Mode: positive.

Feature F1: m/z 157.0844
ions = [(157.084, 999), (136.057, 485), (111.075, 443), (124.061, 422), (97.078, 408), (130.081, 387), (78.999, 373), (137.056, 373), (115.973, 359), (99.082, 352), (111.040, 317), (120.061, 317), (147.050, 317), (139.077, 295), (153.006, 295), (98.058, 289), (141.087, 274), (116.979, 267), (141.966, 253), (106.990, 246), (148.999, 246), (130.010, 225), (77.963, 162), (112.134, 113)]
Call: Composition C6H14NaO3+; not identified further. This ion alone may not settle the call. Some main peaks are unassigned, so the spectrum may be mixed. Eluted at 117 s.

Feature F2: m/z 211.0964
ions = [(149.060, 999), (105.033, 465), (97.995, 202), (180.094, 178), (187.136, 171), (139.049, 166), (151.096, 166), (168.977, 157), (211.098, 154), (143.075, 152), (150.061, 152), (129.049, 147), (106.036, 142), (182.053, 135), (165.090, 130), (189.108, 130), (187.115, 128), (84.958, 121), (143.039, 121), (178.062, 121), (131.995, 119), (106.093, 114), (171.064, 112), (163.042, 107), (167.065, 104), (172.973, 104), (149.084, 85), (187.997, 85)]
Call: Likely formula C11H14O4 ([M+H]+, ion C11H15O4+). Some main peaks are unassigned, so the spectrum may be mixed. Eluted at 95 s.

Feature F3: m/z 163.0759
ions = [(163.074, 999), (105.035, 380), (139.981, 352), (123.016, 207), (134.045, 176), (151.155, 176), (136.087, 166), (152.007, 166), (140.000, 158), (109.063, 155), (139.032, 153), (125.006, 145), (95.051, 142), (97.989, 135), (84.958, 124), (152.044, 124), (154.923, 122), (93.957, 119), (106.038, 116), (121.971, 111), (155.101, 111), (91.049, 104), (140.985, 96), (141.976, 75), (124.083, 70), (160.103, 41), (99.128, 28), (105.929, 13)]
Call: Best ion formula, uncertain: C10H11O2+. Possibly formed in the source. Some main peaks are unassigned, so the spectrum may be mixed. Eluted at 119 s.

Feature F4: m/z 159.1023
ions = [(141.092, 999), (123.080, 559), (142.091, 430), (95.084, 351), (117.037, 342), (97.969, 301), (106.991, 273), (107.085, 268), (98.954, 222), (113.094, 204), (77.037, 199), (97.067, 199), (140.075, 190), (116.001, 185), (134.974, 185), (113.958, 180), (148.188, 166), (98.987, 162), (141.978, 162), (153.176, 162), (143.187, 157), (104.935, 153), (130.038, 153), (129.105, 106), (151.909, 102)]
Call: Mass differences fit H2O to 141.092. Fragments with one fitting formula: 141.092 C8H13O2+. Eluted at 109 s.

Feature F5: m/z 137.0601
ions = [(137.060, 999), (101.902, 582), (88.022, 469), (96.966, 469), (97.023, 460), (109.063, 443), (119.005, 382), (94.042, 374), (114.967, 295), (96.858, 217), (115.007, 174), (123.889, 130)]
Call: Best ion formula, uncertain: C8H9O2+. This scan alone may not settle the call. Eluted at 115 s.

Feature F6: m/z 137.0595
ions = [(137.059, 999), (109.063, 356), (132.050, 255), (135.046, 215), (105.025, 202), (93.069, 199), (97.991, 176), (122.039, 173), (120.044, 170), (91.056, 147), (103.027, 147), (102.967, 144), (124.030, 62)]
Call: Likely formula C8H8O2 ([M+H]+, ion C8H9O2+). Eluted at 110 s.

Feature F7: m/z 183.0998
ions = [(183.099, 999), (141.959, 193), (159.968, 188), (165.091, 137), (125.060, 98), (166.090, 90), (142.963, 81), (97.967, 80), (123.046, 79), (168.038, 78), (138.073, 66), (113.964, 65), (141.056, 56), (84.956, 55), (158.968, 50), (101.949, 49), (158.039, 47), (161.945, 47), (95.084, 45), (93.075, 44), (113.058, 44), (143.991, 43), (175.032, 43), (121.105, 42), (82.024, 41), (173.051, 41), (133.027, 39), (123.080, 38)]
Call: Mass differences fit C2H4O2 to 123.080. Eluted at 94 s.

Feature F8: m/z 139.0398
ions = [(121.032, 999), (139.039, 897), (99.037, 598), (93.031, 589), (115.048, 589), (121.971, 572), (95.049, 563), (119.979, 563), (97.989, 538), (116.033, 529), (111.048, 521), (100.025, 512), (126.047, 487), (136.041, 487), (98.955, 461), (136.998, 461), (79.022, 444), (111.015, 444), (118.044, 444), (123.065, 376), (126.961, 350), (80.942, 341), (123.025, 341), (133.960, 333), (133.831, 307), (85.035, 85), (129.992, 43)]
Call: Best ion formula, uncertain: C7H7O3+. Some main peaks are unassigned, so the spectrum may be mixed. Eluted at 104 s.

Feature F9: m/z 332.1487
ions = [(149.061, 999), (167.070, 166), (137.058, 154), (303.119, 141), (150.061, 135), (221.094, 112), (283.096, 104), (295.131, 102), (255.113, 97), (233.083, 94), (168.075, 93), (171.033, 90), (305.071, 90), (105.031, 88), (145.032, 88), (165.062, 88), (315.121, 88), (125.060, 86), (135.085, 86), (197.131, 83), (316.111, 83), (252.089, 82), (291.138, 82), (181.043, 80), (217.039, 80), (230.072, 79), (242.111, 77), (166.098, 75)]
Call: Best ion formula, uncertain: C18H22NO5+. Eluted at 120 s.
Annotated peaks: 125.060 C7H9O2+; 149.061 C9H9O2+ (C9H13NO3 lost); 167.070 C9H11O3+ (C9H11NO2 lost); 197.131 C15H17+ (C3H5NO5 lost); 233.083 C13H13O4+ (C5H9NO lost); 283.096 C17H15O4+ (CH7NO lost); 315.121 C18H19O5+ (NH3 lost)

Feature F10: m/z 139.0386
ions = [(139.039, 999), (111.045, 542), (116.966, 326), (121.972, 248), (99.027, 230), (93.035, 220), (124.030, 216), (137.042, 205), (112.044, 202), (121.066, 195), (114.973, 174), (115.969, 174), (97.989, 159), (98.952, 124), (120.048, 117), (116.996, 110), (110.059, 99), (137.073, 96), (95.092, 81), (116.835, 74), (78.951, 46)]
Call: Best ion formula, uncertain: C7H7O3+. This scan alone may not settle the call. Some main peaks are unassigned, so the spectrum may be mixed. Eluted at 94 s.

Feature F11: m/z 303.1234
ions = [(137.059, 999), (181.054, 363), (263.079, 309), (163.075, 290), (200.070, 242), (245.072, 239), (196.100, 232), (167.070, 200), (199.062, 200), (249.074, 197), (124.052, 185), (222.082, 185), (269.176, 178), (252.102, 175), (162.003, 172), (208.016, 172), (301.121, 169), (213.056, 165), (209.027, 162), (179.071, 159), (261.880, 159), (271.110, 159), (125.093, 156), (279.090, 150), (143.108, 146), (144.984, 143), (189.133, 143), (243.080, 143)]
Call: Best ion formula, uncertain: C17H19O5+. Some main peaks are unassigned, so the spectrum may be mixed. Eluted at 101 s.

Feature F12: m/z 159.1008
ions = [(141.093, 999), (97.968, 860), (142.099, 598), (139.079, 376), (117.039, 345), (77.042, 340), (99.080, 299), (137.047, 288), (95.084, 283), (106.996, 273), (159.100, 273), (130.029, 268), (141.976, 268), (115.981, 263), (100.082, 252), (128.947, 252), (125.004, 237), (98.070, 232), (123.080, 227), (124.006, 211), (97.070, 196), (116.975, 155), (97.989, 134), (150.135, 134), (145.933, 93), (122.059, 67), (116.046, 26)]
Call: Composition C8H15O3+; not identified further. This scan alone may not settle the call. Some main peaks are unassigned, so the spectrum may be mixed. Eluted at 113 s.

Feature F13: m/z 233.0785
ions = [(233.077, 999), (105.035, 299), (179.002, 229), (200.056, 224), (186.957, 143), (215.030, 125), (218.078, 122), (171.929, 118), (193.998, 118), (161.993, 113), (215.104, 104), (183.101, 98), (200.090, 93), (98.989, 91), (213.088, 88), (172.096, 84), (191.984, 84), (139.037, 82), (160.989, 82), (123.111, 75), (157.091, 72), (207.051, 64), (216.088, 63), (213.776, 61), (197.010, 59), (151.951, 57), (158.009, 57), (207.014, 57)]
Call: Best ion formula, uncertain: C11H14NaO4+. This ion alone may not settle the call. Eluted at 94 s.

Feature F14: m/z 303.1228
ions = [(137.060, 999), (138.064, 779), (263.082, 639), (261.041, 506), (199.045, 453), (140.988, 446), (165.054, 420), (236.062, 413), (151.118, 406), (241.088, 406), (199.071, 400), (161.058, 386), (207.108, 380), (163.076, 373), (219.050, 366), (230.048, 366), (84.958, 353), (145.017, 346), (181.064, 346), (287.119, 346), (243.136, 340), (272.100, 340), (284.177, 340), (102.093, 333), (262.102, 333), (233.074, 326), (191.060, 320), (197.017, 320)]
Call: Best ion formula, uncertain: C17H19O5+. This scan alone may not settle the call. Some main peaks are unassigned, so the spectrum may be mixed. Eluted at 105 s.

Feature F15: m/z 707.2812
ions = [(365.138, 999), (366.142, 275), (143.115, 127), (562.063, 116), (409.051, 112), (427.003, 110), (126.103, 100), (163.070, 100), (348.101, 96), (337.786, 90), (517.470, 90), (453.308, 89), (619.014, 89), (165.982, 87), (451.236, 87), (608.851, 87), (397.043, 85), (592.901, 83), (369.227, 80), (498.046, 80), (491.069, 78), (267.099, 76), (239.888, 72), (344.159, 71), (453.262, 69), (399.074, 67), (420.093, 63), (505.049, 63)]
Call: Best ion formula, uncertain: C40H44NaO10+. This ion alone may not settle the call. Eluted at 96 s.
Annotated peaks: 267.099 C15H16NaO3+; 399.074 C20H15O9+; 409.051 C19H14NaO9+

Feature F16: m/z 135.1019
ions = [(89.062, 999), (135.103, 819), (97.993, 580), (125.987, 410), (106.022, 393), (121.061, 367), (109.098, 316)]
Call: Best ion formula, uncertain: C6H15O3+. Some main peaks are unassigned, so the spectrum may be mixed. Eluted at 93 s.

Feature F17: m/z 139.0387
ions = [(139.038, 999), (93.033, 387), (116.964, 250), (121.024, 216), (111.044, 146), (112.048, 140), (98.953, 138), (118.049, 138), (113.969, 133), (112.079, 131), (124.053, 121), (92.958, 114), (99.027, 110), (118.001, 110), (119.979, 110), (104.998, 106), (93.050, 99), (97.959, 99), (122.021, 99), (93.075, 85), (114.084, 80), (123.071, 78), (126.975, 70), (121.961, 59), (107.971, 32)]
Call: Likely formula C7H6O3 ([M+H]+, ion C7H7O3+). Eluted at 93 s.

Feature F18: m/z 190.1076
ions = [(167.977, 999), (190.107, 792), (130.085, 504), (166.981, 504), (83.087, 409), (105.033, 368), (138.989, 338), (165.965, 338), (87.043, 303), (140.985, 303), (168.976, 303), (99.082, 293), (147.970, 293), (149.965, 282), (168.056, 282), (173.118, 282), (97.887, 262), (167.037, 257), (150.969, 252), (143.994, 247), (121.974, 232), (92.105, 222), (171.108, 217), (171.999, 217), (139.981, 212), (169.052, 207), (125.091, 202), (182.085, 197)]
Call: Best ion formula, uncertain: C8H16NO4+. Some main peaks are unassigned, so the spectrum may be mixed. Eluted at 105 s.

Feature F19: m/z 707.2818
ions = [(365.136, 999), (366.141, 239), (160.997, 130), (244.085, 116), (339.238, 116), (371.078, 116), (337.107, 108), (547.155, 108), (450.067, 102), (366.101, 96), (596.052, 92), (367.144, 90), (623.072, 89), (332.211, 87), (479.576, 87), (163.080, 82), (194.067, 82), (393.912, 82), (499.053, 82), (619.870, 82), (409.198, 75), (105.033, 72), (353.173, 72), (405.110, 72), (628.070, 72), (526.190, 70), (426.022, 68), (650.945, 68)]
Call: Best ion formula, uncertain: C40H44NaO10+. This ion alone may not settle the call. Eluted at 98 s.
Annotated peaks: 105.033 C7H5O+; 371.078 C19H15O8+

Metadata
Organism or sample type: Homo sapiens
Instrument: maXis (Bruker Daltonics maXis series)
Preparation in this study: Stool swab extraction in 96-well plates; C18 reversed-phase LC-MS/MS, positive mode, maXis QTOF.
Sample: material: human stool
Data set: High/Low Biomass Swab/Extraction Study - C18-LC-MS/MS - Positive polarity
Keywords: HighBiomass, LowBiomass
Repository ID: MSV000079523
